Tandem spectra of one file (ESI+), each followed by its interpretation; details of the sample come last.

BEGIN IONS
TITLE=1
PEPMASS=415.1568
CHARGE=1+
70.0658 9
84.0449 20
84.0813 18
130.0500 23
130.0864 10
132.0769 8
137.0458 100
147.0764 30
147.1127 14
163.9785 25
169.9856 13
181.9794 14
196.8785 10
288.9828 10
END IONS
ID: By mass alone: 147.1127 C6H15N2O2+, 147.0764 C5H11N2O3+, 130.0500 C5H8NO3+, 84.0813 C5H10N+, 84.0449 C4H6NO+, 70.0658 C4H8N+. Commonly read as 84.0813 (lysine or pipecolate immonium), 84.0449 (glutamate or glutamine fragment), though other structures fit. Formula: undetermined. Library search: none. Eluted at 33 s.

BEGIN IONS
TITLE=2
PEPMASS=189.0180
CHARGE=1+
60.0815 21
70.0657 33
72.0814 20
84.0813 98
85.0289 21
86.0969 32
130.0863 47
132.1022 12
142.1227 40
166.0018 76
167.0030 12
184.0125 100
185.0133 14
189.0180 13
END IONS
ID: By mass alone: 85.0289 C4H5O2+. Commonly read as 85.0289 (the acylcarnitine marker), though other structures fit. Formula: undetermined. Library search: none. Eluted at 33 s.

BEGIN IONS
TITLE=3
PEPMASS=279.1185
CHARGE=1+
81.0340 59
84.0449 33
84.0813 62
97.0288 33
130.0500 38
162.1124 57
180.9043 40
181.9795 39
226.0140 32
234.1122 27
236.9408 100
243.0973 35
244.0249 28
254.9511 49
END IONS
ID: Precursor loses 2 H2O to 243.0973. By mass alone: 130.0500 C5H8NO3+, 97.0288 C5H5O2+, 84.0813 C5H10N+, 84.0449 C4H6NO+, 81.0340 C5H5O+. Commonly read as 84.0813 (lysine or pipecolate immonium), 84.0449 (glutamate or glutamine fragment), though other structures fit. Formula: undetermined. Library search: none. Eluted at 33 s.

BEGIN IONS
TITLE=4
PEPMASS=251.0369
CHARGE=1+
69.0705 7
84.0813 5
85.0289 22 C4H5O2+
86.0322 10
97.0651 6
108.0117 9 C2H6NO2S+
118.0864 84
119.0903 7
126.0221 100 C2H8NO3S+
136.0618 91 C4H10NO4+
137.0458 66 C4H9O5+
153.0408 6 C4H9O6+ loss of H6N2S2
162.0774 12
249.1523 15
END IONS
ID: Tentatively Taurine, NCCS(=O)(=O)O (C2H7NO3S, [2M+H]+). This ion alone may not settle the call. Eluted at 34 s.

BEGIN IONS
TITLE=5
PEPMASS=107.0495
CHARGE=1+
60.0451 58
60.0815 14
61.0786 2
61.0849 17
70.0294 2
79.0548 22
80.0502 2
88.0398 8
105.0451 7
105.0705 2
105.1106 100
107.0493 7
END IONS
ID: Tentative composition C7H7O+. May be an in-source fragment. Some main peaks are unassigned, so the spectrum may be mixed. Eluted at 34 s.

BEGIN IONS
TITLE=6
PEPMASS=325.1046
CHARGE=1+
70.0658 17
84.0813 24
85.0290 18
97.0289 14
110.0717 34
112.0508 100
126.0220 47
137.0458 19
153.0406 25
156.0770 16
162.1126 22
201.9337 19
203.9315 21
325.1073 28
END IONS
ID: By mass alone: 156.0770 C6H10N3O2+, 112.0508 C4H6N3O+, 97.0289 C5H5O2+, 85.0290 C4H5O2+, 84.0813 C5H10N+, 70.0658 C4H8N+. Commonly read as 84.0813 (lysine or pipecolate immonium), 70.0658 (proline immonium), though other structures fit. Formula: undetermined. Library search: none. Eluted at 34 s.

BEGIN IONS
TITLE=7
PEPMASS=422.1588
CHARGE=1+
76.0221 71 C2H6NS+
84.0449 39 C4H6NO+
84.0813 20 C5H10N+
97.0652 100 C6H9O+
110.0717 17 C5H8N3+
116.0167 25 C4H6NOS+
126.0219 19 C2H8NO3S+
130.0501 26 C5H8NO3+
162.0220 32 C5H8NO3S+
169.9863 24
179.0484 76
233.0593 18 C8H13N2O4S+
298.9921 18
308.0905 57
END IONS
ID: Ion C16H28N3O8S+, likely [M+H]+ of C16H27N3O8S; structure open. Class: Carboxylic acids and derivatives. Eluted at 34 s.
Chance of each structure for C16H27N3O8S [M+H]+: CCC(O)C(CC=O)SCC(NC(=O)CCC(N)C(=O)O)C(=O)NCC(=O)O (in silico) 0.13; other 0.87

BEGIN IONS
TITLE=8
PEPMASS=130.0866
84.0449 25 C4H6NO+ loss of C2H6O
84.0812 4
86.0969 16 C5H12N+ loss of CO2
87.0557 4
90.0554 100 C3H8NO2+ loss of C3H4
114.0664 3
END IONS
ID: Ion C6H12NO2+, likely [M+H]+ of C6H11NO2; structure open. Class: Carboxylic acids and derivatives. Eluted at 35 s.
Chance of each structure for C6H11NO2 [M+H]+: 2-(prop-1-en-2-ylamino)propanoic acid, C=C(C)NC(C)C(=O)O 0.17; other 0.83

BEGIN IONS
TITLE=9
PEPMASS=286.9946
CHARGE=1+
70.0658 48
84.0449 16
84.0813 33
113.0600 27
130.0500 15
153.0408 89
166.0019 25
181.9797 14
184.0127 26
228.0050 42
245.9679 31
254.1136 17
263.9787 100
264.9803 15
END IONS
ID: By mass alone: 84.0813 C5H10N+, 84.0449 C4H6NO+, 70.0658 C4H8N+. Commonly read as 84.0813 (lysine or pipecolate immonium), 84.0449 (glutamate or glutamine fragment), 70.0658 (proline immonium), though other structures fit. Formula: undetermined. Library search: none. Eluted at 35 s.

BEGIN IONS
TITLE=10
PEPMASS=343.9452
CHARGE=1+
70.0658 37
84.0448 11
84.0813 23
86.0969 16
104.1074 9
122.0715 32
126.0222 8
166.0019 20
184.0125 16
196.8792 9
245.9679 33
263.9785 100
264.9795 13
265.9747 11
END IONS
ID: By mass alone: 122.0715 C6H8N3+, 104.1074 C5H14NO+, 86.0969 C5H12N+, 84.0813 C5H10N+, 84.0448 C4H6NO+, 70.0658 C4H8N+. Commonly read as 84.0813 (lysine or pipecolate immonium), 70.0658 (proline immonium), though other structures fit. Formula: undetermined. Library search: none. Eluted at 35 s.

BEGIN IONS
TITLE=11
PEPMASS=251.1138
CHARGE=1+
69.0705 10 C5H9+
85.0289 15 C4H5O2+
86.0322 7
97.0653 7 C6H9O+
108.0117 10
118.0865 66 C5H12NO2+
119.0901 6
126.0221 87
136.0618 52
136.9311 6
137.0459 100 C5H5N4O+
162.0773 12
249.1522 10
251.1138 30 C11H15N4O3+ precursor
END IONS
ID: Tentative composition C11H15N4O3+. Eluted at 36 s.
Chance of each structure for C11H14N4O3 [M+H]+: Aristeromycin M, CC1CC(n2cnc3c(=O)[nH]cnc32)C(O)C1O 0.10; O=c1[nH]cnc2c1ncn2C1CC(CO)C1CO 0.03; other 0.87

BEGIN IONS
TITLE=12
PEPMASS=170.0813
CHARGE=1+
70.0657 48 C4H8N+
72.0450 32 C3H6NO+ loss of C5H6O2
89.0714 27
93.0577 19 C6H7N+•
96.0812 23 C6H10N+ loss of C2H2O3
120.0810 41
121.0843 18
122.0879 33
124.0757 56 C7H10NO+ loss of CH2O2
124.0868 16
128.0192 19
142.0863 25 C7H12NO2+ loss of CO
151.0479 17
170.0810 100 C8H12NO3+ precursor
END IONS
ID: Tentative composition C8H12NO3+. Eluted at 36 s.

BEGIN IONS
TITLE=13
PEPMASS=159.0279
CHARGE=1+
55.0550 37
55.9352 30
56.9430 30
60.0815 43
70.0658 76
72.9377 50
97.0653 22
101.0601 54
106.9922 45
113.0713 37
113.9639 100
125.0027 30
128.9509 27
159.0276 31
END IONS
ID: Reads as inorganic or metal-containing ion. This scan alone may not settle the call. Eluted at 38 s.

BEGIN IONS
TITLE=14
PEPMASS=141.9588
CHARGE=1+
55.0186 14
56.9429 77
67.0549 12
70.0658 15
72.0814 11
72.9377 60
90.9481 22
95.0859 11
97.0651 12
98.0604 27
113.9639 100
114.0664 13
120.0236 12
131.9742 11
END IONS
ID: Likely iron adduct ion: FeC3H4NO2+. Eluted at 40 s.

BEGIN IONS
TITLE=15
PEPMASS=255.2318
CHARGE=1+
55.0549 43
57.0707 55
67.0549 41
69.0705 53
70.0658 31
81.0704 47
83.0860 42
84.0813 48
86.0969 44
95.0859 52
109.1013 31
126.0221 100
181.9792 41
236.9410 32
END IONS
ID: By mass alone: 109.1013 C8H13+, 95.0859 C7H11+, 83.0860 C6H11+, 81.0704 C6H9+, 69.0705 C5H9+, 67.0549 C5H7+, 57.0707 C4H9+, 55.0549 C4H7+. Formula: undetermined. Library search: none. Eluted at 40 s.

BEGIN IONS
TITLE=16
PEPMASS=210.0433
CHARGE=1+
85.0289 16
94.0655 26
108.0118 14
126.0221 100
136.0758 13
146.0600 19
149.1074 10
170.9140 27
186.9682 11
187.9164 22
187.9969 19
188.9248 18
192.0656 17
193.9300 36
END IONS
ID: By mass alone: 94.0655 C6H8N+, 85.0289 C4H5O2+. Formula: undetermined. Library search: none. Eluted at 41 s.

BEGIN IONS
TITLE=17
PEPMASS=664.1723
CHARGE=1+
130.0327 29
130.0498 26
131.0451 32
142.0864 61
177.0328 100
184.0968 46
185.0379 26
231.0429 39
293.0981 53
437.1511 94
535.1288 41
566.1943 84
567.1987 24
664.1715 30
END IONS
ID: By mass alone: 130.0498 C5H8NO3+. Formula: undetermined. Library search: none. Eluted at 41 s.

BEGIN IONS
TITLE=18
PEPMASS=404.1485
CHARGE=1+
76.0221 92 C2H6NS+
84.0449 43 C4H6NO+
84.0813 14 C5H10N+
97.0652 100 C6H9O+
116.0166 19 C4H6NOS+
130.0500 27 C5H8NO3+
137.0458 14 C4H9O5+
162.0218 35
179.0484 67
185.9598 34
197.9516 23
233.0589 20 C8H13N2O4S+
304.9553 31
308.0904 40
END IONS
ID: Tentative composition C16H26N3O7S+. Class: Carboxylic acids and derivatives. Eluted at 41 s.

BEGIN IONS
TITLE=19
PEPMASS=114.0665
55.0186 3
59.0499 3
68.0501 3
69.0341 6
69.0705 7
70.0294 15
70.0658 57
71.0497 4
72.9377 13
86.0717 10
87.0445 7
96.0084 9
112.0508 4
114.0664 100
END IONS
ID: Tentative composition C4H8N3O+. Eluted at 42 s.

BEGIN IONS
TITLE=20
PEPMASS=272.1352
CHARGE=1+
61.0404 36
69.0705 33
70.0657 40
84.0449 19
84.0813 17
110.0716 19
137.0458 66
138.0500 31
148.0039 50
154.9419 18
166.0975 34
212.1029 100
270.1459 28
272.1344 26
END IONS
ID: By mass alone: 166.0975 C8H12N3O+, 110.0716 C5H8N3+, 70.0657 C4H8N+, 69.0705 C5H9+. Commonly read as 110.0716 (histidine immonium), 70.0657 (proline immonium), though other structures fit. Formula: undetermined. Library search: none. Eluted at 42 s.

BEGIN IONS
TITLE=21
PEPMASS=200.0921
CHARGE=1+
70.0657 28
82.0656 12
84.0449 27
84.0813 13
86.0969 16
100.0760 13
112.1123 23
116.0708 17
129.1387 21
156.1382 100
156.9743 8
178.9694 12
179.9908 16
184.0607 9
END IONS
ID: Tentative composition C9H14NO4+. This scan alone may not settle the call. Some main peaks are unassigned, so the spectrum may be mixed. Eluted at 43 s.

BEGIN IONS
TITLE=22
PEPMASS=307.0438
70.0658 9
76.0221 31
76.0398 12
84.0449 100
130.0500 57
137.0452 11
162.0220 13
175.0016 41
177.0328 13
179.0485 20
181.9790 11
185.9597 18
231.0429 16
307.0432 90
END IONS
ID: Precursor loses C5H8O4 to 175.0016. By mass alone: 130.0500 C5H8NO3+, 84.0449 C4H6NO+, 76.0398 C2H6NO2+, 70.0658 C4H8N+. Commonly read as 84.0449 (glutamate or glutamine fragment), though other structures fit. Candidate ion formulas, none certain: C8H12N4O7P+ (score 0.26, explains 68%). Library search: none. Eluted at 44 s.

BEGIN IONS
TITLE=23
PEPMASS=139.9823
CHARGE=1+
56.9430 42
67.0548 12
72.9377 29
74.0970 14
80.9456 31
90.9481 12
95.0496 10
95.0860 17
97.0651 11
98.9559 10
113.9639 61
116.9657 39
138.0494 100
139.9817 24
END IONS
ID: Reads as inorganic or metal-containing ion. This scan alone may not settle the call. Eluted at 44 s.

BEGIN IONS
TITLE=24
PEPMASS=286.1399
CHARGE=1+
70.0658 100 C4H8N+
84.0448 22 C4H6NO+
84.0812 34 C5H10N+
86.0969 19 C5H12N+
113.0599 48 C6H9O2+
130.0500 17 C5H8NO3+
137.0459 20 C4H9O5+
152.0569 15
153.0408 80
169.0969 18 C8H13N2O2+
208.1081 25 C10H14N3O2+ loss of C2H6O3
228.0048 17
254.1133 33 C11H16N3O4+ loss of CH4O
263.9784 44
END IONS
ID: Tentative composition C12H20N3O5+. The call may need more than this one scan. Eluted at 44 s.
Chance of each structure for C12H19N3O5 [M+H]+: CC(=O)NCCc1cn(C2OC(CO)C(O)C2O)cn1 (in silico) 0.11; other 0.89

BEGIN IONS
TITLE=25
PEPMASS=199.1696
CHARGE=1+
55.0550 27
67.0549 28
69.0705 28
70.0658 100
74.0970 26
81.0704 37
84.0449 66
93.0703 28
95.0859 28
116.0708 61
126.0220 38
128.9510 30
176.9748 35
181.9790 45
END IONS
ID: By mass alone: 95.0859 C7H11+, 81.0704 C6H9+, 69.0705 C5H9+, 67.0549 C5H7+, 55.0550 C4H7+. Formula: undetermined. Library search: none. Eluted at 46 s.

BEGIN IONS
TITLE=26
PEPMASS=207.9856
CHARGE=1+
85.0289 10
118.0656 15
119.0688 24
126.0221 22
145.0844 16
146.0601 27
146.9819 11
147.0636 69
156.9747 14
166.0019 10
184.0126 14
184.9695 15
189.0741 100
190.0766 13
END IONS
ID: Formula: undetermined. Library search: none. Eluted at 46 s.

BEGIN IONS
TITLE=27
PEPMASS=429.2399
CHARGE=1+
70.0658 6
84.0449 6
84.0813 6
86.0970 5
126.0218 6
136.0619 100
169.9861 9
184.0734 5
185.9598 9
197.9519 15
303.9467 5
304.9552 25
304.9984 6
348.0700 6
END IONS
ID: By mass alone: 86.0970 C5H12N+, 84.0813 C5H10N+, 84.0449 C4H6NO+, 70.0658 C4H8N+. Formula: undetermined. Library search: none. Eluted at 46 s.

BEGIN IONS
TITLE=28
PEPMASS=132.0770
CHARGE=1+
84.0449 4
86.0969 20
87.0557 5 C3H7N2O+ loss of CH3NO
90.0554 100 C3H8NO2+ loss of CH2N2
91.0590 4
114.0666 3
132.0768 59 C4H10N3O2+ precursor
END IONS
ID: Likely Creatine, CN(CC(=O)O)C(=N)N (C4H9N3O2, [M+H]+). Class: Carboxylic acids and derivatives. Eluted at 47 s.
Chance of each structure for C4H9N3O2 [M+H]+: Creatine, CN(CC(=O)O)C(=N)N 0.89; other 0.11

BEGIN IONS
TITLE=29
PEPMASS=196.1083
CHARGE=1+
67.0549 4 C5H7+
81.0704 4 C6H9+
82.0656 6 C5H8N+
95.0860 4 C7H11+
109.0764 9 C6H9N2+ loss of C3H5NO2
135.0441 10 C8H7O2+ loss of CH7N3
136.9311 19
137.0953 5
150.1026 100 C8H12N3+ loss of CH2O2
151.1061 7
154.9417 24
172.9523 22
194.1177 8
196.1083 76 C9H14N3O2+ precursor
END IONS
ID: Ion C9H14N3O2+, likely [M+H]+ of C9H13N3O2; structure open. Eluted at 48 s.

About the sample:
Species: Mus musculus
Mass spectrometer: Q Exactive
Latitude and longitude as deposited: 35.19 N, 97.44 W
Extract: aqueous only, no organic extraction
Method: C8 column, positive mode, Q Exactive
Material: heart slices
Dataset: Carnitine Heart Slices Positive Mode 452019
